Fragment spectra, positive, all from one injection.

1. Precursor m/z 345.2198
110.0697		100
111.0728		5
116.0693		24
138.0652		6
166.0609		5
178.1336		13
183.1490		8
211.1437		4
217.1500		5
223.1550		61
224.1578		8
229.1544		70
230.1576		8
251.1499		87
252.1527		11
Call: Reads as magnesium adduct ion (MgC13H34N2O5Na+). RT = 5.5 min

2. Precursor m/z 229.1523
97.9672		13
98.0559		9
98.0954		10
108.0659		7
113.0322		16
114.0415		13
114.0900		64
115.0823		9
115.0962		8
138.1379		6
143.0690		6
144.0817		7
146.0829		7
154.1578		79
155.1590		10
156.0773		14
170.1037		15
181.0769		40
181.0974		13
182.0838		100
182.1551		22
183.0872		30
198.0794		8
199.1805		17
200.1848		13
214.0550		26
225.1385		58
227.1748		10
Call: Composition C11H21N2O3+; not identified further. A better scan would help confirm this. Much of the strong signal is not assigned to this ion. RT = 5.5 min

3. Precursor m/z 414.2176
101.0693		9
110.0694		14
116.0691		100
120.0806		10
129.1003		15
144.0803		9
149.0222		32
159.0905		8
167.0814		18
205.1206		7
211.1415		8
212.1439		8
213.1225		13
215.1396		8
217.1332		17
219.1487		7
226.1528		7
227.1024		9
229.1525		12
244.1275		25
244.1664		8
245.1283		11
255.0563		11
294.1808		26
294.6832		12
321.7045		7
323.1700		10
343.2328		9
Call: Fragments with one fitting formula: 120.0806 C8H10N+, 116.0691 C5H10NO2+, 101.0693 C4H9N2O+. No formula scored well. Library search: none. RT = 5.7 min

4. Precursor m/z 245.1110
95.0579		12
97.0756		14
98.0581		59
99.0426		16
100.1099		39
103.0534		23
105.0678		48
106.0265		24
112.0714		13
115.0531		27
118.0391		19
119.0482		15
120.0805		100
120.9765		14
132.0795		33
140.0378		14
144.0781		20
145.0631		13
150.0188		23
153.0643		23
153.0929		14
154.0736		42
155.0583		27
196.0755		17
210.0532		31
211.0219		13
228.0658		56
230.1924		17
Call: Fragments with one fitting formula: 132.0795 C9H10N+, 120.0805 C8H10N+, 115.0531 C9H7+. Commonly read as 120.0805 (phenylalanine immonium), though other structures fit. No formula scored well. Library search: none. RT = 5.7 min

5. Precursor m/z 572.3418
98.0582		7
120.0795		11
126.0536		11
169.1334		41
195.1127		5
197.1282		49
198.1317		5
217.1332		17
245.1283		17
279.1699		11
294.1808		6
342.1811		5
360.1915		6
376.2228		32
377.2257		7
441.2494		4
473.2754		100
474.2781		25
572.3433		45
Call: Assigned ions: 376.2228 C25H30NO2+, 120.0795 C8H10N+. [M+H]+ of C30H45N5O6; a weak lead is CC(C)CC(NC(=O)C(Cc1ccccc1)NC(=O)C1CCCN1C(=O)C1CCCN1C(=O)C(N)C(C)C)C(=O)O or something close to it. Likely class: Polypeptides. RT = 5.7 min.
Structure candidates for C30H45N5O6 [M+H]+, most likely first: CC(C)CC(NC(=O)C(Cc1ccccc1)NC(=O)C1CCCN1C(=O)C1CCCN1C(=O)C(N)C(C)C)C(=O)O (0.56); CCC(C)C(NC(=O)C(Cc1ccccc1)NC(=O)C1CCCN1C(=O)C1CCCN1C(=O)C(N)C(C)C)C(=O)O (in silico) (0.05); something else (0.39)

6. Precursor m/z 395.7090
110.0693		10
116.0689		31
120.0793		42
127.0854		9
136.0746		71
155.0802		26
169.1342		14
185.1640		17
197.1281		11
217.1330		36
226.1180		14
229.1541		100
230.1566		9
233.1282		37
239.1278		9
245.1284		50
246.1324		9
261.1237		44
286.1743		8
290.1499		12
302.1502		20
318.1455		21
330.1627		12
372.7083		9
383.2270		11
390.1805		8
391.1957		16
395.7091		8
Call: Fragments with one fitting formula: 120.0793 C8H10N+, 116.0689 C5H10NO2+. Commonly read as 120.0793 (phenylalanine immonium), though other structures fit. No formula scored well. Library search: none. RT = 5.7 min

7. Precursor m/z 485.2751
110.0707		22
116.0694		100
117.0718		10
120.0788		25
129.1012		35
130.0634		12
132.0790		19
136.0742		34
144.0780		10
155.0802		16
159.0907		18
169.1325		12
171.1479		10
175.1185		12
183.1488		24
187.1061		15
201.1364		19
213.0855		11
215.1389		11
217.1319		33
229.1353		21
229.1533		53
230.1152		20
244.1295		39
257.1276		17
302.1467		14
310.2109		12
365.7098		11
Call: Ion formula probably C26H37N4O5+. A better scan would help confirm this. RT = 5.8 min

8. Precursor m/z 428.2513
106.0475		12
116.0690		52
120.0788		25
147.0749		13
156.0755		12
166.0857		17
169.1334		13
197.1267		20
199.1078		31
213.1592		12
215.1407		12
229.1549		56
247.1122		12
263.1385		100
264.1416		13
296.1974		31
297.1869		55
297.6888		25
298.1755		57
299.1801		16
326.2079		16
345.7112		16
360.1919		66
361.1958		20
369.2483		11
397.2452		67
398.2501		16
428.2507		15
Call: Fragments with one fitting formula: 166.0857 C9H12NO2+, 147.0749 C5H11N2O3+, 116.0690 C5H10NO2+. Candidate ion formulas, none certain: C24H34N3O4+ (79% of fragment height). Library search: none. RT = 5.9 min

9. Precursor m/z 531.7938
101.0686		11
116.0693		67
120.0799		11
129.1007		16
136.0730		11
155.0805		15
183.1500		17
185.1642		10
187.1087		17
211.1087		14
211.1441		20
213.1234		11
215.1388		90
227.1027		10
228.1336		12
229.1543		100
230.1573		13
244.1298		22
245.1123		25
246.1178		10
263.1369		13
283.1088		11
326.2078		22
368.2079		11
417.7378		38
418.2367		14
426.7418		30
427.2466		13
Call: Fragments with one fitting formula: 120.0799 C8H10N+, 116.0693 C5H10NO2+. No formula scored well. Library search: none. RT = 5.9 min

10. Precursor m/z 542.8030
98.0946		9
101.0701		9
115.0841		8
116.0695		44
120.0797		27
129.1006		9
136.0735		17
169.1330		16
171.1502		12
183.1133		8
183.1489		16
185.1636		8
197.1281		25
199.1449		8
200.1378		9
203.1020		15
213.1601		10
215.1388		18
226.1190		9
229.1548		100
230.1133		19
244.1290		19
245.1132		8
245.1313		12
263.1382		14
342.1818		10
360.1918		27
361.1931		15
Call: Fragments with one fitting formula: 169.1330 C9H17N2O+, 120.0797 C8H10N+, 116.0695 C5H10NO2+. Commonly read as 120.0797 (phenylalanine immonium), though other structures fit. No formula scored well. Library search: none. RT = 5.9 min

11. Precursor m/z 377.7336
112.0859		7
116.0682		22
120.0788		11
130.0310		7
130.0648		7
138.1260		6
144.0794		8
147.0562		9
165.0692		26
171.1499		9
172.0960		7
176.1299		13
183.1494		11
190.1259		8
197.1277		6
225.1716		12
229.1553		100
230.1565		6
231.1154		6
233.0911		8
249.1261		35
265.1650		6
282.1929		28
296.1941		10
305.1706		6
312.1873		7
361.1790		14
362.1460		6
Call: Fragments with one fitting formula: 172.0960 C8H14NO3+, 144.0794 C10H10N+, 130.0648 C9H8N+. No formula scored well. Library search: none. RT = 6.0 min

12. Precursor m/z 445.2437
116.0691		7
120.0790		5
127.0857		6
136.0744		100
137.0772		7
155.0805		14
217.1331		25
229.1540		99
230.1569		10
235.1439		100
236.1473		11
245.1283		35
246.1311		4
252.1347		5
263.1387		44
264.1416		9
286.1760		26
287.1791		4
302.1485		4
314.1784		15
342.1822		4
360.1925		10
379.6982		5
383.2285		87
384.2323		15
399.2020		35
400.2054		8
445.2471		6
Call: Neutral losses: C2H6O to 399.2020. Fragments with one fitting formula: 127.0857 C6H11N2O+, 116.0691 C5H10NO2+. No formula scored well. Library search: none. RT = 6.0 min

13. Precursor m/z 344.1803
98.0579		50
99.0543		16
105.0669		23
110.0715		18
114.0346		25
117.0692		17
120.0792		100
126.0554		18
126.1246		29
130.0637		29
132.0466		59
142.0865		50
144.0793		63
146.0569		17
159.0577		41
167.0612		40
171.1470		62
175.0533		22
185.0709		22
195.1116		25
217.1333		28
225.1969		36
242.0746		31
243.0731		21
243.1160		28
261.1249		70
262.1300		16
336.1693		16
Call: Fragments: 144.0793 C10H10N+, 130.0637 C9H8N+, 120.0792 C8H10N+, 117.0692 C9H9+. Ion formula probably C18H27NNaO4+. RT = 6.0 min

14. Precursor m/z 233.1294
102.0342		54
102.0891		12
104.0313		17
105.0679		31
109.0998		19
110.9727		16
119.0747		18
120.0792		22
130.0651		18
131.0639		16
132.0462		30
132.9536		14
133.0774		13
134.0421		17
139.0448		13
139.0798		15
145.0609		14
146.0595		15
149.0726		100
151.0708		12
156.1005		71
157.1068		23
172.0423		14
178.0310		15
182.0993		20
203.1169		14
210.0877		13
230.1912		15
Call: Ion formula probably C10H21N2O2S+. The call may need more than this one scan. RT = 6.1 min

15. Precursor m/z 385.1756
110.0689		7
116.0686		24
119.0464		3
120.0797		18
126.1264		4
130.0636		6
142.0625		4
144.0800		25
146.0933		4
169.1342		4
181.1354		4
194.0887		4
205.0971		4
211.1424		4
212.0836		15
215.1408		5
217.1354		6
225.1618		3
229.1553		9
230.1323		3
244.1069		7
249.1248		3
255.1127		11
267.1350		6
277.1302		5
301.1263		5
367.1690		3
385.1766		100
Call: Fragments with one fitting formula: 144.0800 C10H10N+, 120.0797 C8H10N+, 116.0686 C5H10NO2+. Commonly read as 120.0797 (phenylalanine immonium), though other structures fit. No formula scored well. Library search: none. RT = 6.1 min

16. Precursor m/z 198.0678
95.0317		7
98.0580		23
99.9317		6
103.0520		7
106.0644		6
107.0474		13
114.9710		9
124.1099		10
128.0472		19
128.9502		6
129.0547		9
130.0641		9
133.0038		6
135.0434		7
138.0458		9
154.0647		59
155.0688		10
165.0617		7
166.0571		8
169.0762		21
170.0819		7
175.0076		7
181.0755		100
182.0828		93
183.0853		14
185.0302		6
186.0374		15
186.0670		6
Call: Fragments with one fitting formula: 106.0644 C7H8N+. No formula scored well. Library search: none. RT = 6.1 min

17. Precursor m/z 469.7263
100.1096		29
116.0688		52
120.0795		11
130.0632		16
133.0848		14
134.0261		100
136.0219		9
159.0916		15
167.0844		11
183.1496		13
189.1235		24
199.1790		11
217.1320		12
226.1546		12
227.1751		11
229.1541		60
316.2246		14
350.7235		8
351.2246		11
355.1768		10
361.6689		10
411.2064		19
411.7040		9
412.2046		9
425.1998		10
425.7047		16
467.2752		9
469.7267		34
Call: Fragments with one fitting formula: 130.0632 C9H8N+, 120.0795 C8H10N+, 116.0688 C5H10NO2+. Commonly read as 130.0632 (indole methylene), though other structures fit. No formula scored well. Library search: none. RT = 6.2 min

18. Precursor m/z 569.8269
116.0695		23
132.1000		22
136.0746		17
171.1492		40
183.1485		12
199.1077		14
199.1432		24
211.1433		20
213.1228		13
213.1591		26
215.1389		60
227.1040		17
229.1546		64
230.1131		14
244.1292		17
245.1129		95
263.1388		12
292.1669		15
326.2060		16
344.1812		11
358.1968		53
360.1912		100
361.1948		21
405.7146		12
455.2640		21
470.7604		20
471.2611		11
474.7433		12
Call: Fragments with one fitting formula: 116.0695 C5H10NO2+. No formula scored well. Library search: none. RT = 6.2 min

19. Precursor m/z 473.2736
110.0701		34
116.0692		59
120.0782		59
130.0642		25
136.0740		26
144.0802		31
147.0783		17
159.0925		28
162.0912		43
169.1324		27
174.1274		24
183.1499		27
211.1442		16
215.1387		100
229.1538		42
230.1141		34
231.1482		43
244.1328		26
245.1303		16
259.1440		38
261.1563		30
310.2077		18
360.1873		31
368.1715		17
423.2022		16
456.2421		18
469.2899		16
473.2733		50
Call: Ion formula probably C25H37N4O5+. A better scan would help confirm this. RT = 6.3 min

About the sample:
Species: Xenorhabdus
Instrument: impact
Preparation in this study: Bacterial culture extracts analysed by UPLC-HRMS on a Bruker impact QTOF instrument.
Project: Xenorhabdus Photorhabdus GoetheUni
